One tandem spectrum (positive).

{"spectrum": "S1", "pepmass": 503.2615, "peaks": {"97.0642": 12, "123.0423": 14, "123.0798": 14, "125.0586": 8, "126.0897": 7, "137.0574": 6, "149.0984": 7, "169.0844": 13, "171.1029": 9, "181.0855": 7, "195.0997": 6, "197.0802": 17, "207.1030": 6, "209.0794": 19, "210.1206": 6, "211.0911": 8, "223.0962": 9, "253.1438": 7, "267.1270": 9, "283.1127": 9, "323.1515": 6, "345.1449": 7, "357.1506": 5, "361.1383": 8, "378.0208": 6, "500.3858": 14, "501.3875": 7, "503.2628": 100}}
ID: Best ion formula, uncertain: C26H40NaO8+. This ion alone may not settle the call. Eluted at 280 s.

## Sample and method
Species named by the depositors: Homo sapiens
Mass spectrometer: maXis
Sample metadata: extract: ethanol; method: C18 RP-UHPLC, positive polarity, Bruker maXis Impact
Dataset: CIAO C18-LC-MS/MS Positive Polarity
